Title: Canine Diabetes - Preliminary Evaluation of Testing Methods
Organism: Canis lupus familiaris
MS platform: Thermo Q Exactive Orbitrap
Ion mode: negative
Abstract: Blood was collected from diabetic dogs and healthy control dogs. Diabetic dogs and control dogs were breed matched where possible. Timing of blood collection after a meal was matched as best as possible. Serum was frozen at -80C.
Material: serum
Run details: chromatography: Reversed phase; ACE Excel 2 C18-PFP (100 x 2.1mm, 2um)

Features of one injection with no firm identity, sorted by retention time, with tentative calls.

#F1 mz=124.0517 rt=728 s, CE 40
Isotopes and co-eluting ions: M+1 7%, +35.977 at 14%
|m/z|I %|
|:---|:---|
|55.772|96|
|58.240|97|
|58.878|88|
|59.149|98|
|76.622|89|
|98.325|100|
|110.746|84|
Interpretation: The ion is C5H6N3O-. This scan alone may not settle the call. Some main peaks are unassigned, so the spectrum may be mixed.

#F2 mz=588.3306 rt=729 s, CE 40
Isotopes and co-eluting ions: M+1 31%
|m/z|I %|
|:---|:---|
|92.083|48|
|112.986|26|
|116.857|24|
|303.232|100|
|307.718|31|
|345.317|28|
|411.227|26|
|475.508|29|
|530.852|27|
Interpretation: Ion formula probably C29H51NO9P-. Some main peaks are unassigned, so the spectrum may be mixed.

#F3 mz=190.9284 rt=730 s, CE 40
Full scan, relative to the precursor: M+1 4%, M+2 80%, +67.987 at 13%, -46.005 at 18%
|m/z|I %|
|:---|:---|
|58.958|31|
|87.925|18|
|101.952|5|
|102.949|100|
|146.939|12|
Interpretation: Likely inorganic or metal-containing ion.

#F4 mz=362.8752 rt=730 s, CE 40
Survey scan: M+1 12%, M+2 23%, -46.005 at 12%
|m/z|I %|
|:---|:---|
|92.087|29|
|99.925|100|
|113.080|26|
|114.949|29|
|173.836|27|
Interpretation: Likely inorganic or metal-containing ion.

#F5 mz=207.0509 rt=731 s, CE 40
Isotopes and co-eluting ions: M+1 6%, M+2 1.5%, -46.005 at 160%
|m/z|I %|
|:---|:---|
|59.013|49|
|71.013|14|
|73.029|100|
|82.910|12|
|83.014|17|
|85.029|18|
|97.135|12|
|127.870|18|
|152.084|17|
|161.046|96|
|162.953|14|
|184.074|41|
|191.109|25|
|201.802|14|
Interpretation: The ion is C7H11O7-. This scan alone may not settle the call.
Peaks: 59.013 = C2H3O2-; 71.013 = C3H3O2-; 73.029 = C3H5O2-; 83.014 = C4H3O2-; 85.029 = C4H5O2-; 161.046 = C6H9O5- (CH2O2 lost)

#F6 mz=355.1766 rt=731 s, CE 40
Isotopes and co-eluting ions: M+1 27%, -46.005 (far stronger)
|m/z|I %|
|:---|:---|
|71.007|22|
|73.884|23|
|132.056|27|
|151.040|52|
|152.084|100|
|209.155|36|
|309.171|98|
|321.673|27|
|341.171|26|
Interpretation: Ion formula probably C18H27O7-.
Peaks: 151.040 = C8H7O3-; 152.084 = C9H12O2-•; 209.155 = C13H21O2-; 309.171 = C17H25O5- (CH2O2 lost)

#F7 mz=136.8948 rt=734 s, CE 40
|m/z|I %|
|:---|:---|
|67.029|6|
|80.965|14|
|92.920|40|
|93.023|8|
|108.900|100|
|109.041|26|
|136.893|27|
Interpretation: Likely inorganic or metal-containing ion. The spectrum may be mixed.

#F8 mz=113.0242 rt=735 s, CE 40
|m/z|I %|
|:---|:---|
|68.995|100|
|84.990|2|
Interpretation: Ion C5H5O3-, likely [M-H]- of C5H6O3; structure open. Some main peaks are unassigned, so the spectrum may be mixed. The spectrum may be mixed.

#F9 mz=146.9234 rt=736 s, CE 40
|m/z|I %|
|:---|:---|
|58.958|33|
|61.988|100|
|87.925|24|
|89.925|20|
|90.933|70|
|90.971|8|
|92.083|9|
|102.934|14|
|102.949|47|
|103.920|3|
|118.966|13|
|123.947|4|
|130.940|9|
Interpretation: Likely inorganic or metal-containing ion. The spectrum may be mixed.

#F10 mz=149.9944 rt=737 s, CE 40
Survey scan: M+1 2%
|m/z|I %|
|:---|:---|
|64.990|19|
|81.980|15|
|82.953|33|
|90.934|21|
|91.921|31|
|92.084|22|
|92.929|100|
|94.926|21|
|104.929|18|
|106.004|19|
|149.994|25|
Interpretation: Likely inorganic or metal-containing ion. This scan alone may not settle the call.

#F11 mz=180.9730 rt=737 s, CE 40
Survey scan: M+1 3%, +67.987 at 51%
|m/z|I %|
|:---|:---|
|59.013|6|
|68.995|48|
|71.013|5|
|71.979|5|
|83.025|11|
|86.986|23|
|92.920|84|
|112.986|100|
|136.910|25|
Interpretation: [M-H+HCOONa]- of C2HF3O2, probably Trifluoroacetic acid, O=C(O)C(F)(F)F. This ion alone may not settle the call.
Peaks: 68.995 = CF3-; 86.986 = CHFNaO2- (C2F2O2 lost); 112.986 = C2F3O2- (CHNaO2 lost)

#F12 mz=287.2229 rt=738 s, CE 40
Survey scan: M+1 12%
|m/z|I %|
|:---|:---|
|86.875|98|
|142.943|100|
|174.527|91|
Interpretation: Ion formula probably C16H31O4-. This scan alone may not settle the call. Some main peaks are unassigned, so the spectrum may be mixed.

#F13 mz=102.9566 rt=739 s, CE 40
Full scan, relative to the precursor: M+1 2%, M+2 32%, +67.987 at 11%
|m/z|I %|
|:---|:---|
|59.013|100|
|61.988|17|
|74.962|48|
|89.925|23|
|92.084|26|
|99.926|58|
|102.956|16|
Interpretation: Likely inorganic or metal-containing ion.

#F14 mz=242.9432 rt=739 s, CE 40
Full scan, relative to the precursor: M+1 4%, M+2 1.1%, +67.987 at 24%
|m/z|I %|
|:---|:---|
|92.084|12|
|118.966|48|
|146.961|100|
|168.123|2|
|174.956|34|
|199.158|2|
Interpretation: Likely inorganic or metal-containing ion.

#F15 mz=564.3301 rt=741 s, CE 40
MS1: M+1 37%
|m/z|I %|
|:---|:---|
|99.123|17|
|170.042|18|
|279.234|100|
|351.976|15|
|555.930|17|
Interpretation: A weak lead: LPC 18:2, C26H50NO7P, [M+HCOO]-.
Peaks: 279.234 = C18H31O2-

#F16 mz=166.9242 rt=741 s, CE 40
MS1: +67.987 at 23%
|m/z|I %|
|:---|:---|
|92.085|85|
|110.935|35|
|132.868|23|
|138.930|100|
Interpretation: Likely inorganic or metal-containing ion. This scan alone may not settle the call.

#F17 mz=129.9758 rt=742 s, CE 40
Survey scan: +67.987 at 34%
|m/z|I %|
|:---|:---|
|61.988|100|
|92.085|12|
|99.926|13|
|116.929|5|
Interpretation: Likely inorganic or metal-containing ion.

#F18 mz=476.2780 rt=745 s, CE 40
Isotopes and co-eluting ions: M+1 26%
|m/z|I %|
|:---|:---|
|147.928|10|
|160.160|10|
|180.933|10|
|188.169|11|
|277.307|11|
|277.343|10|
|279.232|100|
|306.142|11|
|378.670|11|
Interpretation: Probably LPE 18:2, C23H44NO7P, as [M-H]-.
Peaks: 279.232 = C18H31O2-

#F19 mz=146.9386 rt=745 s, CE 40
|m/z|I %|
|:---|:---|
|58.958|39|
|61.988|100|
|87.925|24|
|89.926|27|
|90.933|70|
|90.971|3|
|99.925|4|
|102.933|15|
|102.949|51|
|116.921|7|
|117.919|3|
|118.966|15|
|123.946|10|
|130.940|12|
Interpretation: Likely inorganic or metal-containing ion. The spectrum may be mixed.

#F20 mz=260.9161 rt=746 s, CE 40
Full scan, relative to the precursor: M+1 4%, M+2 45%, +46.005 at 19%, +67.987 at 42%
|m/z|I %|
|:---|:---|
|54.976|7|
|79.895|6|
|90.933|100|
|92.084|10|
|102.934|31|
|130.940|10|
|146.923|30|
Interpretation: Likely inorganic or metal-containing ion.

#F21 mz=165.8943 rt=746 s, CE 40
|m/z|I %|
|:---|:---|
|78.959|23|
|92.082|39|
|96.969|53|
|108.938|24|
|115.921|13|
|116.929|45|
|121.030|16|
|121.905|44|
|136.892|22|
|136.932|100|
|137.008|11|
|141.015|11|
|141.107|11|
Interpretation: Likely inorganic or metal-containing ion.

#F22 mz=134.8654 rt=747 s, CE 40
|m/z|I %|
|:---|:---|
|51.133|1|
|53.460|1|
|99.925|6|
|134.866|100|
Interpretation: Likely inorganic or metal-containing ion. This scan alone may not settle the call.

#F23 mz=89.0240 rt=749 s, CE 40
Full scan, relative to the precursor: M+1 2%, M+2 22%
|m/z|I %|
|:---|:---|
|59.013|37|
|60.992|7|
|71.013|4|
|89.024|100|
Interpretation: Ion C3H5O3-, likely [M-H]- of C3H6O3; structure open.
Candidates for C3H6O3 [M-H]-, with the chance of each: 0.25 3-hydroxypropionic acid, O=C(O)CCO; 0.14 Dihydroxyacetone, O=C(CO)CO; 0.03 oxetane-2,2-diol, OC1(O)CCO1; 0.58 something else
Peaks: 59.013 = C2H3O2- (CH2O lost); 60.992 = CHO3- (C2H4 lost); 71.013 = C3H3O2- (H2O lost); 89.024 = precursor

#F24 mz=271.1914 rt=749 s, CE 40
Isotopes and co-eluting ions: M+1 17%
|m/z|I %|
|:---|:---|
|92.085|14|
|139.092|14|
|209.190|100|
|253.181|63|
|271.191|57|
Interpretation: The ion is C15H27O4-. This scan alone may not settle the call.

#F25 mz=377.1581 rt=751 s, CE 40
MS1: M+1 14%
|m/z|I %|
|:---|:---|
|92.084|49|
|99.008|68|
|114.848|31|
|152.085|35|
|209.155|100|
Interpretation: Ion formula probably C18H26NaO7-. This ion alone may not settle the call.
Peaks: 99.008 = C4H3O3-; 152.085 = C9H12O2-•; 209.155 = C13H21O2-

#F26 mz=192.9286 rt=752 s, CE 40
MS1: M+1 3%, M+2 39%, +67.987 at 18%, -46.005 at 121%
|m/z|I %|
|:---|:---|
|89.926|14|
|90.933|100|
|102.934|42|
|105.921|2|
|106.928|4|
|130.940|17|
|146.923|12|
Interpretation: Likely inorganic or metal-containing ion.

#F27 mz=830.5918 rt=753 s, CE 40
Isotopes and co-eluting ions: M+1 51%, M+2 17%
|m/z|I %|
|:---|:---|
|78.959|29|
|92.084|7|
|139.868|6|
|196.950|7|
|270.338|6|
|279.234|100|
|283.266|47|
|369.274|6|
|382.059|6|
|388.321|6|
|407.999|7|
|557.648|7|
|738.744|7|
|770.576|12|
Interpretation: The ion is C45H85NO10P-. This scan alone may not settle the call.

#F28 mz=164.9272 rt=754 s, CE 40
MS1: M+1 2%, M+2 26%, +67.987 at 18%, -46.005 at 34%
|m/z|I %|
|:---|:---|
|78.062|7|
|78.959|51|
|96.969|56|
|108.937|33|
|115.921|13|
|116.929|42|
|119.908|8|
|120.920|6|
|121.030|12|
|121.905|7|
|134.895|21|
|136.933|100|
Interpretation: Likely inorganic or metal-containing ion.

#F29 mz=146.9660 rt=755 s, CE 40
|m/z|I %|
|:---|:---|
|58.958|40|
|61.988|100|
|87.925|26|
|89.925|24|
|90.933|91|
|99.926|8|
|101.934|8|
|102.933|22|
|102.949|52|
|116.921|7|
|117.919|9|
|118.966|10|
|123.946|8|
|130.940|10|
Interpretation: Likely inorganic or metal-containing ion. The spectrum may be mixed.
